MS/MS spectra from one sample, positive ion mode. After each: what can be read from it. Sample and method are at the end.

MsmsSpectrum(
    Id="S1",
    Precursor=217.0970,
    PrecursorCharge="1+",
    data=[(189.0544, 999), (100.0392, 559, "C4H6NO2+"), (175.0867, 340, "C10H11N2O+"), (161.0595, 252, "C10H9O2+"), (207.0650, 206), (118.0649, 159, "C8H8N+"), (72.0444, 144, "C3H6NO+"), (157.0758, 134, "C10H9N2+"), (158.0599, 116, "C10H8NO+"), (189.0900, 107), (190.0578, 82), (130.0650, 67, "C9H8N+"), (133.0646, 64, "C9H9O+"), (105.0698, 49, "C8H9+"), (151.0726, 30), (199.1484, 30), (163.0335, 28), (161.0957, 27)]
)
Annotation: Ion formula C12H13N2O2+; adduct and structure open. Class: Indoles and derivatives. Confidence 1.00. RT 3.0 min.

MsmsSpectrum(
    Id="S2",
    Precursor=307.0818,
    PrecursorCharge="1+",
    data=[(289.0703, 999, "C15H13O6+"), (247.0592, 745, "C13H11O5+"), (271.0599, 405, "C15H11O5+"), (229.0493, 217, "C13H9O4+"), (257.0444, 187, "C14H9O5+"), (243.0649, 131, "C14H11O4+"), (200.1461, 117), (205.0491, 115, "C11H9O4+"), (151.0388, 111, "C8H7O3+"), (273.0390, 105, "C14H9O6+"), (231.0285, 100, "C12H7O5+"), (290.0735, 99), (291.0496, 95, "C14H11O7+"), (188.0318, 93), (247.0937, 90), (219.0649, 86, "C12H11O4+"), (248.0607, 84), (261.0755, 84, "C14H13O5+")]
)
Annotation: Best ion formula, uncertain: C15H15O7+. Confidence 0.87. RT 3.1 min.
Candidates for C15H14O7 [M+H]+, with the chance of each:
- 15% Fusarubin, COC1=CC(=O)c2c(O)c3c(c(O)c2C1=O)CC(C)(O)OC3
- 3% COc1cc(O)c2c(c1O)C(=O)C(C(CO)C(C)=O)=CC2=O
- 82% none of these

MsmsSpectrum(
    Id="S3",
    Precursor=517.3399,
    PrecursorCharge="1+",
    data=[(481.3632, 999, "C27H49N2O5+"), (116.1070, 993, "C6H14NO+"), (84.0808, 404, "C5H10N+"), (166.1589, 230, "C11H20N+"), (123.1168, 185, "C9H15+"), (482.3667, 164), (517.3403, 153, "C27H50ClN2O5+ (precursor)"), (120.0574, 141, "C5H11ClN+"), (165.0883, 107), (235.0599, 94), (151.0724, 91), (195.0990, 72), (163.0726, 72), (81.0699, 59, "C6H9+"), (225.1097, 58), (205.0477, 53), (181.0835, 49), (142.1226, 46, "C8H16NO+")]
)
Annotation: Best ion formula, uncertain: C27H50ClN2O5+. Confidence 0.51. RT 3.1 min.

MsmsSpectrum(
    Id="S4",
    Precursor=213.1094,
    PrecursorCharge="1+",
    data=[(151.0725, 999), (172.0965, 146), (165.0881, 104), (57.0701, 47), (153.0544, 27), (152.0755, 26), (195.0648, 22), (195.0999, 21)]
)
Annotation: Fragments with one fitting formula: 172.0965 C8H14NO3+. Formula candidates: C9H18NaO4+ (score 0.11, explains 55%). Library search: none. RT 3.1 min.

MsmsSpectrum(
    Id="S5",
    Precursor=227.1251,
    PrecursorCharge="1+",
    data=[(165.0881, 999, "C8H14NaO2+"), (195.0988, 237, "C9H16NaO3+"), (151.0725, 121, "C7H12NaO2+"), (227.1266, 95, "C10H20NaO4+ (precursor)"), (209.1169, 56), (191.1064, 34), (181.1219, 34), (166.0926, 30)]
)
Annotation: Best ion formula, uncertain: C10H20NaO4+. This ion alone may not settle the call. Confidence 0.84. RT 3.1 min.

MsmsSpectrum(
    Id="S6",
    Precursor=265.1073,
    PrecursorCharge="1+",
    data=[(265.1067, 999, "C14H17O5+ (precursor)"), (247.0961, 712, "C14H15O4+"), (206.0923, 383), (191.0701, 318, "C11H11O3+"), (203.0701, 289, "C12H11O3+"), (175.0751, 275, "C11H11O2+"), (177.0544, 264, "C10H9O3+"), (221.0806, 232, "C12H13O4+"), (219.0649, 141, "C12H11O4+"), (168.0779, 140, "C9H12O3+•"), (161.0596, 131, "C10H9O2+"), (81.0698, 75, "C6H9+"), (123.1167, 69), (139.0388, 69, "C7H7O3+"), (203.1064, 67, "C13H15O2+"), (95.0854, 66, "C7H11+"), (97.0283, 65, "C5H5O2+"), (205.0494, 63, "C11H9O4+")]
)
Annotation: Ion C14H17O5+, likely [M+H]+ of C14H16O5; structure open. Confidence 0.80. RT 3.1 min.

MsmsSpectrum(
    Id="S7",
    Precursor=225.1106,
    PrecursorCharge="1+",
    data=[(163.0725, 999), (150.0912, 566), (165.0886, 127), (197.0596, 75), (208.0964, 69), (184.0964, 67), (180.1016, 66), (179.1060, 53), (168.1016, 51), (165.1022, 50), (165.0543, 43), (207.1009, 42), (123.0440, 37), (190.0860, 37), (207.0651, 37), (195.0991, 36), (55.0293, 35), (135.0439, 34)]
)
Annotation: Losses from the precursor: C2H4O2 to 165.0886. Fragments with one fitting formula: 165.1022 C9H13N2O+, 150.0912 C9H12NO+. No confident formula. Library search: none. RT 3.1 min.

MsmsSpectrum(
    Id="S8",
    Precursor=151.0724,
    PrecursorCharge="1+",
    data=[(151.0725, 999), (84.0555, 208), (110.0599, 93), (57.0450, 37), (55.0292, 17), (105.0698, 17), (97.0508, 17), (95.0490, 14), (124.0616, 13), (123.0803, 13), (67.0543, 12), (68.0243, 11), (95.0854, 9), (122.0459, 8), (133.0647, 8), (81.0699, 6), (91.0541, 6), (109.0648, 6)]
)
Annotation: Fragments with one fitting formula: 110.0599 C6H8NO+, 97.0508 C3H5N4+, 95.0490 C6H7O+, 84.0555 C3H6N3+, 68.0243 C2H2N3+, 67.0543 C5H7+, 57.0450 C2H5N2+. No confident formula. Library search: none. RT 3.0 min.

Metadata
Organism: Alternaria
Instrument: Q Exactive
Time: 3 weeks
Material: fungal culture extract
Extract: ethyl acetate
Method: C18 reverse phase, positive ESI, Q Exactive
Data set: Chemical and Genetic Fungal Diversity
Repository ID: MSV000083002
